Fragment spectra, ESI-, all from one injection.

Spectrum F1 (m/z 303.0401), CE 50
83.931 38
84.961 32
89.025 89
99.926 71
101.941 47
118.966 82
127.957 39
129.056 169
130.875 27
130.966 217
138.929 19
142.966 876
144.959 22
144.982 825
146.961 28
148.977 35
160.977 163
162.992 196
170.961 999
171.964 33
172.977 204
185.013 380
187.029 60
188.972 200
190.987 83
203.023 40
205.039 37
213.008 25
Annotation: Reads as inorganic or metal-containing ion.

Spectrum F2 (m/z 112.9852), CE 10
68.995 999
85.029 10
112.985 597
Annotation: Likely Trifluoroacetic acid, O=C(O)C(F)(F)F (C2HF3O2, [M-H]-).
Possible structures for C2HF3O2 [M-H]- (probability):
  Trifluoroacetic acid, O=C(O)C(F)(F)F: 82%
  none of these: 18%
Annotated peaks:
  68.995 = CF3- loss of CO2
  112.985 = C2F3O2- precursor

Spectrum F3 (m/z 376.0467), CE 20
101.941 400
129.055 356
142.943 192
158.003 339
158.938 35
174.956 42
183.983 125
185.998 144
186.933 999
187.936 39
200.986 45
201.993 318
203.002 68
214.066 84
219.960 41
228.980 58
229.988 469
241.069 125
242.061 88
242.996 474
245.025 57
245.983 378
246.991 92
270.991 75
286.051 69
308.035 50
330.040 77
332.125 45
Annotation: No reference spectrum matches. No formula scored well. Neutral losses: C6H10O4 to 229.988. Fragments with one fitting formula: 129.055 C6H9O3-.

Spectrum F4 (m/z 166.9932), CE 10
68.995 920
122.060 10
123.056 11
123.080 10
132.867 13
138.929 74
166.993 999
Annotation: Best ion formula, uncertain: C3HF6O-.
Possible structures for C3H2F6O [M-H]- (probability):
  Desflurane, FC(F)OC(F)C(F)(F)F: 20%
  Hexafluoro-2-propanol, OC(C(F)(F)F)C(F)(F)F: 12%
  none of these: 68%
Annotated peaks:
  68.995 = CF3- loss of C2HF3O
  166.993 = C3HF6O- precursor

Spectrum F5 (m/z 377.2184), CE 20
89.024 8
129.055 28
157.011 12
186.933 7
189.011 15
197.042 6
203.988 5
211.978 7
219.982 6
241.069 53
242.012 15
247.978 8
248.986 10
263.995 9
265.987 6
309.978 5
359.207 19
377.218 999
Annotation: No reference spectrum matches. No formula scored well. Neutral losses: H2O to 359.207. Fragments with one fitting formula: 89.024 C3H5O3-. Commonly read as 89.024 (lactate), though other structures fit.

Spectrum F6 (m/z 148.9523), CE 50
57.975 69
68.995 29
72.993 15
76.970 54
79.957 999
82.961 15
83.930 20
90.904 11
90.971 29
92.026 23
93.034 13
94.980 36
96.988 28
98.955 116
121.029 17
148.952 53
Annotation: Reads as inorganic or metal-containing ion. This scan alone may not settle the call.

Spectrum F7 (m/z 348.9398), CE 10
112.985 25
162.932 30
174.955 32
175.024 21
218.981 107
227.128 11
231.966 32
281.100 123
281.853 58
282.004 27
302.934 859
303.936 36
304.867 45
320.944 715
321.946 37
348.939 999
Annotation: Reads as inorganic or metal-containing ion.

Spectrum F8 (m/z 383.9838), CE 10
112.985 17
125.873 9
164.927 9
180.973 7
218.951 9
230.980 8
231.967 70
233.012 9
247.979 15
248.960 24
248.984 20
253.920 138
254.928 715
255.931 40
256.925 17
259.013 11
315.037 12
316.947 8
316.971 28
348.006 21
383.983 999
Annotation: Reads as inorganic or metal-containing ion.

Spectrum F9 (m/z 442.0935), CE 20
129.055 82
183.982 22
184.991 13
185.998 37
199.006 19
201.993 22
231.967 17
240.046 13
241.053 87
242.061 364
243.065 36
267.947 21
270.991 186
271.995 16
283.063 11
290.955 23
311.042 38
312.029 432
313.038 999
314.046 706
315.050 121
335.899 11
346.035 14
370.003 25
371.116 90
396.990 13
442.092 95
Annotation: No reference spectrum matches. Ranked ion formulas (unconfirmed): C17H20N3O9S-, score 0.29. Fragments with one fitting formula: 129.055 C6H9O3-.

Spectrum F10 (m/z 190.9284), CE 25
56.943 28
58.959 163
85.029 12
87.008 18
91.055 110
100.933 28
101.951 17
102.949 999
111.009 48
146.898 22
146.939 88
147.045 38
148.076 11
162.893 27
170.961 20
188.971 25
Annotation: Reads as inorganic or metal-containing ion.

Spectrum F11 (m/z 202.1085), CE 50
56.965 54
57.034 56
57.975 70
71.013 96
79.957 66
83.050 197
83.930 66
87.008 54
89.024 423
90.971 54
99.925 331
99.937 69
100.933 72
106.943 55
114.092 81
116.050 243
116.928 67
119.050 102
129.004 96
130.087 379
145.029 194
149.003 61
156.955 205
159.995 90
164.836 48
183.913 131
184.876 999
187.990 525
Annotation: C9H16NO4-; most likely C9H17NO4 as [M-H]-. No structure assigned. Some main peaks are unassigned, so the spectrum may be mixed.

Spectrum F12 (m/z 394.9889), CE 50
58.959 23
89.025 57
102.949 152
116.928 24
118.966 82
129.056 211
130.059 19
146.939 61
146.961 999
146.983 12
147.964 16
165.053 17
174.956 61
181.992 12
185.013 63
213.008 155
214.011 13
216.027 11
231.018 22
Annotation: Reads as inorganic or metal-containing ion.

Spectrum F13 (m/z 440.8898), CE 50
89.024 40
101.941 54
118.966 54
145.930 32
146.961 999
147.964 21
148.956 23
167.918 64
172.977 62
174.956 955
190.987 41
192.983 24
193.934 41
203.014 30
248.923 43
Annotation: Reads as inorganic or metal-containing ion.

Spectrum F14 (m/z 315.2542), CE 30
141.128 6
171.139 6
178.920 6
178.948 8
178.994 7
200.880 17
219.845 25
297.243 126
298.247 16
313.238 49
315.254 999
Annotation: [M-H]- of C18H36O4; a weak lead is 11,18-dihydroxyoctadecanoic acid, O=C(O)CCCCCCCCCC(O)CCCCCCCO or something close to it. Likely class: Fatty Acyls.
Possible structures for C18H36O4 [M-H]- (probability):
  11,18-dihydroxyoctadecanoic acid, O=C(O)CCCCCCCCCC(O)CCCCCCCO: 10%
  9,18-dihydroxyoctadecanoic acid, O=C(O)CCCCCCCC(O)CCCCCCCCCO: 10%
  10,18-dihydroxyoctadecanoic acid, O=C(O)CCCCCCCCC(O)CCCCCCCCO: 8%
  9,10-Dihydroxystearic acid, CCCCCCCCC(O)C(O)CCCCCCCC(=O)O: 6%
  12,18-dihydroxyoctadecanoate, O=C(O)CCCCCCCCCCC(O)CCCCCCO: 5%
  none of these: 61%
Annotated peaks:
  141.128 = C9H17O- loss of C9H18O3
  171.139 = C10H19O2- loss of C8H16O2
  297.243 = C18H33O3- loss of H2O
  315.254 = C18H35O4- precursor

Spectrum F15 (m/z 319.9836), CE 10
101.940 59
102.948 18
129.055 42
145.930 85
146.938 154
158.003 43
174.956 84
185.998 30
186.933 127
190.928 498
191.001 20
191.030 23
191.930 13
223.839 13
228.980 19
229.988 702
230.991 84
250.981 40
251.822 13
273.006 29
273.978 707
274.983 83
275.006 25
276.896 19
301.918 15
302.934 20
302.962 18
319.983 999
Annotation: Reads as inorganic or metal-containing ion.

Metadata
Organism listed for the study: Homo sapiens
Data set: Recurrent unidentified spectra of human plasma (consensus spectra)
